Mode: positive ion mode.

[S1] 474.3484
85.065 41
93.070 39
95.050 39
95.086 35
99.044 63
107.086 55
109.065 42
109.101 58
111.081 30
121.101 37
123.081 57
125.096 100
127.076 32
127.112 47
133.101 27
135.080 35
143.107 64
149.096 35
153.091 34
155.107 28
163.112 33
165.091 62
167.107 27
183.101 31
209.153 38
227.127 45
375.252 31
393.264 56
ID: Low-mass fragments fit 163.112 C11H15O+, 155.107 C9H15O2+, 143.107 C8H15O2+, 135.080 C9H11O+, 133.101 C10H13+, 127.112 C8H15O+, 127.076 C7H11O2+, 121.101 C9H13+, 111.081 C7H11O+, 109.101 C8H13+, 109.065 C7H9O+, 107.086 C8H11+, 99.044 C5H7O2+, 95.086 C7H11+, 95.050 C6H7O+, 93.070 C7H9+, 85.065 C5H9O+. It comes off at 3.8 min.

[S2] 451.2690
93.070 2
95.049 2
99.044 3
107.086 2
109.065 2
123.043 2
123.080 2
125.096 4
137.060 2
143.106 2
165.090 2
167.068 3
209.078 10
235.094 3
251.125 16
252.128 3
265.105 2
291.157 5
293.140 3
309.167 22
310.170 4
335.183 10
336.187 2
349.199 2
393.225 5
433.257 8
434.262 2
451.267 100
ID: Low-mass fragments fit 109.065 C7H9O+, 107.086 C8H11+, 99.044 C5H7O2+, 95.049 C6H7O+, 93.070 C7H9+. It comes off at 3.8 min.

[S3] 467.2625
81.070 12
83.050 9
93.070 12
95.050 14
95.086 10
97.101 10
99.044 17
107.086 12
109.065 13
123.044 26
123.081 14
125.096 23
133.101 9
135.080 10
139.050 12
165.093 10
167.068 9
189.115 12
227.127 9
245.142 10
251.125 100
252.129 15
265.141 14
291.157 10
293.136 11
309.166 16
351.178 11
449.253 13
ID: Losses from the precursor: H2O to 449.253. Low-mass fragments fit 139.050 C6H7N2O2+, 135.080 C9H11O+, 133.101 C10H13+, 109.065 C7H9O+, 107.086 C8H11+, 99.044 C5H7O2+, 97.101 C7H13+, 95.086 C7H11+, 95.050 C6H7O+, 93.070 C7H9+, 83.050 C5H7O+, 81.070 C6H9+. It comes off at 3.8 min.

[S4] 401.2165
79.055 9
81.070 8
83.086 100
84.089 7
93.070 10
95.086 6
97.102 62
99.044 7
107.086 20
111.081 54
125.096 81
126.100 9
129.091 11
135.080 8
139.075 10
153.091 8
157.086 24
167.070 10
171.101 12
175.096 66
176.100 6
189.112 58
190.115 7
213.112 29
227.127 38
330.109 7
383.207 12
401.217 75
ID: Best ion formula, uncertain: C20H33O8+. Confidence 0.70. It comes off at 3.8 min.
Peak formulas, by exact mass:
  m/z 401.217 C20H33O8+ precursor
  m/z 383.207 C20H31O7+ loss of H2O
  m/z 227.127 C12H19O4+
  m/z 213.112 C11H17O4+
  m/z 189.112 C9H17O4+
  m/z 175.096 C8H15O4+
  m/z 171.101 C9H15O3+
  m/z 167.070 C9H11O3+
  m/z 157.086 C8H13O3+
  m/z 153.091 C9H13O2+
  m/z 139.075 C8H11O2+
  m/z 135.080 C9H11O+
  m/z 129.091 C7H13O2+
  m/z 111.081 C7H11O+
  m/z 107.086 C8H11+
  m/z 99.044 C5H7O2+
  m/z 97.102 C7H13+
  m/z 95.086 C7H11+
  m/z 93.070 C7H9+
  m/z 83.086 C6H11+
  m/z 81.070 C6H9+
  m/z 79.055 C6H7+

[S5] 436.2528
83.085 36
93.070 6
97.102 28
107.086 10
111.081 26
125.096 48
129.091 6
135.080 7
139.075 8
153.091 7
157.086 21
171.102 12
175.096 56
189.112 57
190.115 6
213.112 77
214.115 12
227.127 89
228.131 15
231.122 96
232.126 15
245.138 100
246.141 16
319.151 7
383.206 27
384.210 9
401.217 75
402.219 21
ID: Best ion formula, uncertain: C20H38NO9+. It comes off at 3.8 min.
Peak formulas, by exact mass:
  m/z 401.217 C20H33O8+ loss of H2O + NH3
  m/z 383.206 C20H31O7+ loss of 2 H2O + NH3
  m/z 245.138 C12H21O5+
  m/z 231.122 C11H19O5+
  m/z 227.127 C12H19O4+
  m/z 213.112 C11H17O4+
  m/z 189.112 C9H17O4+
  m/z 175.096 C8H15O4+
  m/z 171.102 C9H15O3+
  m/z 157.086 C8H13O3+
  m/z 153.091 C9H13O2+
  m/z 139.075 C8H11O2+
  m/z 135.080 C9H11O+
  m/z 129.091 C7H13O2+
  m/z 111.081 C7H11O+
  m/z 107.086 C8H11+
  m/z 97.102 C7H13+
  m/z 93.070 C7H9+
  m/z 83.085 C6H11+

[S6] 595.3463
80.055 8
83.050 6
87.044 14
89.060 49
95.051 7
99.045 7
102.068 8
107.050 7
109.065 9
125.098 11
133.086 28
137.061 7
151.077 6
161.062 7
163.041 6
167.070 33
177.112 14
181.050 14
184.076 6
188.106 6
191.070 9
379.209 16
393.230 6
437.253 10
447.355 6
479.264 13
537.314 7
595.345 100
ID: Low-mass fragments fit 133.086 C6H13O3+, 109.065 C7H9O+, 89.060 C4H9O2+, 87.044 C4H7O2+. It comes off at 3.8 min.

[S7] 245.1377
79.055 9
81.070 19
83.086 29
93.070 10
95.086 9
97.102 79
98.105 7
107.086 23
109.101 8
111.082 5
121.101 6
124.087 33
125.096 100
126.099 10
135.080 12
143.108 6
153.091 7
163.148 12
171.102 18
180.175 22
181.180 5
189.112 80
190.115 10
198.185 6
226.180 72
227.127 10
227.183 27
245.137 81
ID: Best ion formula, uncertain: C12H21O5+. Confidence 0.67. It comes off at 3.8 min.
Peak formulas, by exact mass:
  m/z 245.137 C12H21O5+ precursor
  m/z 227.127 C12H19O4+ loss of H2O
  m/z 189.112 C9H17O4+ loss of C3H4O
  m/z 171.102 C9H15O3+ loss of C3H6O2
  m/z 153.091 C9H13O2+ loss of C3H8O3
  m/z 135.080 C9H11O+
  m/z 121.101 C9H13+
  m/z 109.101 C8H13+
  m/z 107.086 C8H11+
  m/z 97.102 C7H13+
  m/z 95.086 C7H11+
  m/z 93.070 C7H9+
  m/z 83.086 C6H11+
  m/z 81.070 C6H9+
  m/z 79.055 C6H7+

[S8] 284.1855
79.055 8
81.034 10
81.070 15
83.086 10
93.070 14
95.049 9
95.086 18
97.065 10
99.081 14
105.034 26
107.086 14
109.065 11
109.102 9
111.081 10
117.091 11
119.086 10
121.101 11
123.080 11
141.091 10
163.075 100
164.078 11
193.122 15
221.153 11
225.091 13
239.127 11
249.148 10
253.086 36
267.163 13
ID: Likely formula C15H22O4 ([M+NH4]+, ion C15H26NO4+). Confidence 0.80. It comes off at 3.8 min.
Peak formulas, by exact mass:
  m/z 249.148 C15H21O3+ loss of H2O + NH3
  m/z 221.153 C14H21O2+ loss of CH5NO2
  m/z 193.122 C12H17O2+ loss of C3H9NO2
  m/z 141.091 C8H13O2+
  m/z 121.101 C9H13+
  m/z 119.086 C9H11+
  m/z 117.091 C6H13O2+
  m/z 111.081 C7H11O+
  m/z 109.102 C8H13+
  m/z 109.065 C7H9O+
  m/z 107.086 C8H11+
  m/z 105.034 C7H5O+
  m/z 99.081 C6H11O+
  m/z 97.065 C6H9O+
  m/z 95.086 C7H11+
  m/z 95.049 C6H7O+
  m/z 93.070 C7H9+
  m/z 83.086 C6H11+
  m/z 81.070 C6H9+
  m/z 81.034 C5H5O+
  m/z 79.055 C6H7+

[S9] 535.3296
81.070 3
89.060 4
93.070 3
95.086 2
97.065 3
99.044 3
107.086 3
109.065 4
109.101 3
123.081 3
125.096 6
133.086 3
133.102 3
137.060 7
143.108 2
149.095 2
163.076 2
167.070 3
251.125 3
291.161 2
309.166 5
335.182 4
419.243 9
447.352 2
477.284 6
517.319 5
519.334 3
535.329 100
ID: Losses from the precursor: H2O to 517.319. Low-mass fragments fit 133.102 C10H13+, 133.086 C6H13O3+, 109.101 C8H13+, 109.065 C7H9O+, 107.086 C8H11+, 99.044 C5H7O2+, 97.065 C6H9O+, 93.070 C7H9+, 89.060 C4H9O2+, 81.070 C6H9+. It comes off at 3.9 min.

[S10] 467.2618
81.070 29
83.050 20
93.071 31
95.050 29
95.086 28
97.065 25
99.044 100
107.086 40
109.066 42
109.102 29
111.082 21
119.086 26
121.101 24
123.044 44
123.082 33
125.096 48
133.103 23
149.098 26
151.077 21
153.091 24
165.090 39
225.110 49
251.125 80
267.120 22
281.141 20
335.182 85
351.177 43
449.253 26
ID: Losses from the precursor: H2O to 449.253. Low-mass fragments fit 121.101 C9H13+, 119.086 C9H11+, 109.102 C8H13+, 107.086 C8H11+, 99.044 C5H7O2+, 97.065 C6H9O+, 95.086 C7H11+, 95.050 C6H7O+, 81.070 C6H9+. It comes off at 3.9 min.

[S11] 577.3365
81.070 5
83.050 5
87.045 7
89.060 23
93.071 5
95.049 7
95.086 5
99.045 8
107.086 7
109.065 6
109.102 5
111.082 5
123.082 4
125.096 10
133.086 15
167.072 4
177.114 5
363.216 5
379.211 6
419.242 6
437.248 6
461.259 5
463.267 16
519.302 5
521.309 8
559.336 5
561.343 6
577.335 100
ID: Best ion formula, uncertain: C30H50NaO9+. The call may need more than this one scan. Confidence 0.54. It comes off at 3.9 min.
Peak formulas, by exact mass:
  m/z 577.335 C30H50NaO9+ precursor
  m/z 521.309 C27H46NaO8+ loss of C3H4O
  m/z 379.211 C21H31O6+
  m/z 133.086 C6H13O3+
  m/z 109.065 C7H9O+
  m/z 107.086 C8H11+
  m/z 99.045 C5H7O2+
  m/z 95.086 C7H11+
  m/z 95.049 C6H7O+
  m/z 89.060 C4H9O2+
  m/z 87.045 C4H7O2+
  m/z 81.070 C6H9+

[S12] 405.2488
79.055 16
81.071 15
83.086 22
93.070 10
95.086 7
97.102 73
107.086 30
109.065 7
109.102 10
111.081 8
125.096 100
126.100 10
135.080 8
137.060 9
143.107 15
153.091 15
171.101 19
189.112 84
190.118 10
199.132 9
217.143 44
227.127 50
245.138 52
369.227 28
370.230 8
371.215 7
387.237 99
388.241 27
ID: Best ion formula, uncertain: C20H37O8+. It comes off at 3.9 min.
Peak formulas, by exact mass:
  m/z 387.237 C20H35O7+ loss of H2O
  m/z 369.227 C20H33O6+ loss of 2 H2O
  m/z 245.138 C12H21O5+
  m/z 227.127 C12H19O4+
  m/z 217.143 C11H21O4+
  m/z 199.132 C11H19O3+
  m/z 189.112 C9H17O4+
  m/z 171.101 C9H15O3+
  m/z 153.091 C9H13O2+
  m/z 143.107 C8H15O2+
  m/z 137.060 C8H9O2+
  m/z 135.080 C9H11O+
  m/z 111.081 C7H11O+
  m/z 109.102 C8H13+
  m/z 109.065 C7H9O+
  m/z 107.086 C8H11+
  m/z 97.102 C7H13+
  m/z 95.086 C7H11+
  m/z 93.070 C7H9+
  m/z 83.086 C6H11+
  m/z 81.071 C6H9+
  m/z 79.055 C6H7+

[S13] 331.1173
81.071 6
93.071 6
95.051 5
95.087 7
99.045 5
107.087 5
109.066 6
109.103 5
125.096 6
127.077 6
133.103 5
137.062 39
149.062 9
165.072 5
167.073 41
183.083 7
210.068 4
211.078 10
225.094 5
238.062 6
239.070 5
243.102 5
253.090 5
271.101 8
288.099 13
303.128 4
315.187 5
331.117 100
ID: Ion formula C18H19O6+; adduct and structure open. This scan alone may not settle the call. It comes off at 3.9 min.

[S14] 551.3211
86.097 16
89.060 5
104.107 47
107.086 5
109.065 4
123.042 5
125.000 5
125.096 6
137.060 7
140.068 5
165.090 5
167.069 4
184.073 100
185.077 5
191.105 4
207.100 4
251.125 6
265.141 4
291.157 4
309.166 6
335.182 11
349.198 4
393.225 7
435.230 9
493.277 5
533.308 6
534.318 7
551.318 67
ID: Low-mass fragments fit 107.086 C8H11+, 104.107 C5H14NO+, 89.060 C4H9O2+, 86.097 C5H12N+. It comes off at 3.9 min.

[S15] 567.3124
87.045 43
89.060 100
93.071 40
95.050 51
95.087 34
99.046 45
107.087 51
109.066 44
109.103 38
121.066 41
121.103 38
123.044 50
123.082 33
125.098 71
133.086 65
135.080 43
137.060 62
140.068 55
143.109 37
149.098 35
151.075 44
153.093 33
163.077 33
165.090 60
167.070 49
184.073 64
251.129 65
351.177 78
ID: Low-mass fragments fit 135.080 C9H11O+, 133.086 C6H13O3+, 95.050 C6H7O+, 89.060 C4H9O2+, 87.045 C4H7O2+. It comes off at 3.9 min.

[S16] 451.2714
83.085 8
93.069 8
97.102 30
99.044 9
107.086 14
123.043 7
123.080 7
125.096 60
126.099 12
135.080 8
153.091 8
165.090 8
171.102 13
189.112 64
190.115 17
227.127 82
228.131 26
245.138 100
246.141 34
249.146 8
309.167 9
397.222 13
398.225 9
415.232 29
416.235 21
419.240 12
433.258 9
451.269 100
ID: Best ion formula, uncertain: C21H40NO9+. It comes off at 4.0 min.

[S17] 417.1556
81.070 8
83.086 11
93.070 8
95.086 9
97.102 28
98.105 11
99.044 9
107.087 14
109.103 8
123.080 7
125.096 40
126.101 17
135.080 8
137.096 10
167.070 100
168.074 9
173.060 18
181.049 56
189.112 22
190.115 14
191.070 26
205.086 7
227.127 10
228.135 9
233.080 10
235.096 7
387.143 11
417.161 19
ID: Likely formula C22H24O8 ([M+H]+, ion C22H25O8+). Confidence 0.72. It comes off at 4.0 min.
Peak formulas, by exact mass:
  m/z 387.143 C21H23O7+ loss of CH2O
  m/z 235.096 C13H15O4+
  m/z 233.080 C13H13O4+
  m/z 227.127 C12H19O4+
  m/z 205.086 C12H13O3+
  m/z 191.070 C11H11O3+
  m/z 189.112 C9H17O4+
  m/z 181.049 C9H9O4+
  m/z 173.060 C11H9O2+
  m/z 167.070 C9H11O3+
  m/z 137.096 C9H13O+
  m/z 135.080 C9H11O+
  m/z 99.044 C5H7O2+
  m/z 97.102 C7H13+
  m/z 95.086 C7H11+
  m/z 93.070 C7H9+
  m/z 83.086 C6H11+
  m/z 81.070 C6H9+

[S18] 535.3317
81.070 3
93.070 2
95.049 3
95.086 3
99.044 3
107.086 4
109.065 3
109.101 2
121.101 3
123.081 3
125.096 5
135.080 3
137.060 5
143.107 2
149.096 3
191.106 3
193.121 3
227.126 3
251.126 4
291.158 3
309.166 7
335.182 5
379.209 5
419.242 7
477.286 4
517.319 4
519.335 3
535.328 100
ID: Low-mass fragments fit 143.107 C8H15O2+, 121.101 C9H13+, 109.101 C8H13+, 109.065 C7H9O+, 107.086 C8H11+, 99.044 C5H7O2+, 95.086 C7H11+, 95.049 C6H7O+, 93.070 C7H9+, 81.070 C6H9+. It comes off at 4.0 min.

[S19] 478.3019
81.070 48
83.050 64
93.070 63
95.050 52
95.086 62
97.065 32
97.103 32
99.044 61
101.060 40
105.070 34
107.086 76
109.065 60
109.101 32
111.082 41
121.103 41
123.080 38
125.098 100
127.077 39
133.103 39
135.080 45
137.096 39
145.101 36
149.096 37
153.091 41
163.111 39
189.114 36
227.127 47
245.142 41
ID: Best ion formula, uncertain: C23H44NO9+. Confidence 0.58. It comes off at 4.0 min.
Peak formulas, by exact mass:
  m/z 189.114 C12H15NO+•
  m/z 163.111 C11H15O+
  m/z 153.091 C9H13O2+
  m/z 149.096 C10H13O+
  m/z 145.101 C11H13+
  m/z 137.096 C9H13O+
  m/z 135.080 C9H11O+
  m/z 109.101 C8H13+
  m/z 109.065 C7H9O+
  m/z 107.086 C8H11+
  m/z 105.070 C8H9+
  m/z 101.060 C5H9O2+
  m/z 99.044 C5H7O2+
  m/z 97.065 C6H9O+
  m/z 95.086 C7H11+
  m/z 93.070 C7H9+
  m/z 83.050 C5H7O+
  m/z 81.070 C6H9+

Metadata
Source given for the study: environmental samples
Mass spectrometer: Q Exactive
This injection: setting: roommates apartment; material: surface swab; extract: 50% ethanol swab
Data set: MS Human Habitat Group 4
Accession: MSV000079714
